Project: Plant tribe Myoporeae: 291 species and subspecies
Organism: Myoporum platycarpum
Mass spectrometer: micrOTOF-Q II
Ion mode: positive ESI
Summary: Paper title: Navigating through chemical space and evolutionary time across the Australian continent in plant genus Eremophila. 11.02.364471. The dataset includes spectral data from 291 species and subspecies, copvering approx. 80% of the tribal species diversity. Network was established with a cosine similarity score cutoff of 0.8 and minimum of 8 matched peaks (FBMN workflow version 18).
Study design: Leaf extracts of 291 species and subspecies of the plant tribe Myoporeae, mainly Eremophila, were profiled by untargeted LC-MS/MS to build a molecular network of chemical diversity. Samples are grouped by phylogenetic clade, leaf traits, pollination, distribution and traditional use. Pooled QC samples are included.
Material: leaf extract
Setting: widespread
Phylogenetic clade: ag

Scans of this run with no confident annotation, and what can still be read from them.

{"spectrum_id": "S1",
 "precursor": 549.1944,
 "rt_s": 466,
 "ions": [[177.0543, 1000, "C10H9O3+"], [178.0576, 125], [339.1024, 117], [193.0851, 96, "C11H13O3+"], [321.0939, 70, "C16H17O7+"], [195.0585, 49], [161.0603, 45, "C10H9O2+"], [145.0273, 38], [340.1230, 37], [179.0709, 29], [117.0326, 26]]}
Call: Likely formula C27H32O12 ([M+H]+, ion C27H33O12+). Estimated probability 0.84.
Structure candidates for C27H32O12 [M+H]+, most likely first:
  COc1cc(C=CC(=O)OCC2OC(Oc3c(OC)cc(C=CCO)cc3OC)C(O)C(O)C2O)ccc1O (in silico): 0.14
  other: 0.86

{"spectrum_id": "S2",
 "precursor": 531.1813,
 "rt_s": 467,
 "ions": [[351.1217, 1000, "C21H19O5+ (loss of C6H12O6)"], [291.1004, 359, "C19H15O3+"], [352.1360, 141], [264.1173, 120], [513.1799, 114, "C27H29O10+ (loss of H2O)"], [265.1178, 108], [309.1023, 104], [323.1187, 104], [481.1349, 100], [482.1425, 93], [217.0840, 66, "C13H13O3+"], [263.1926, 66], [284.0583, 62], [292.1044, 61], [249.1479, 60, "C15H21O3+"], [263.1043, 60, "C18H15O2+"], [337.1046, 60, "C20H17O5+ (loss of C7H14O6)"], [115.0444, 58], [137.0732, 58], [247.1115, 56, "C18H15O+"], [161.0563, 54], [147.0409, 48]]}
Call: Best ion formula, uncertain: C27H31O11+. Another ion of the same compound would help confirm this. Estimated probability 0.81.

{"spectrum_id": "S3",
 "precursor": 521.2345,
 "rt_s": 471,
 "ions": [[149.0958, 1000, "C10H13O+"], [311.1483, 296, "C16H23O6+"], [167.1066, 246, "C10H15O2+"], [293.1380, 219, "C16H21O5+"], [193.0863, 144, "C11H13O3+"], [161.0605, 138, "C10H9O2+"], [150.0995, 120], [312.1490, 72], [133.0627, 54], [294.1427, 50], [127.0373, 49, "C6H7O3+"], [145.0476, 44, "C6H9O4+"], [121.1011, 38], [211.0942, 36], [179.0673, 35], [97.0270, 33], [168.1106, 32], [93.0691, 28], [79.0541, 26], [105.0683, 23], [194.0925, 20]]}
Call: Best ion formula, uncertain: C27H37O10+. Another ion of the same compound would help confirm this. Estimated probability 0.89.
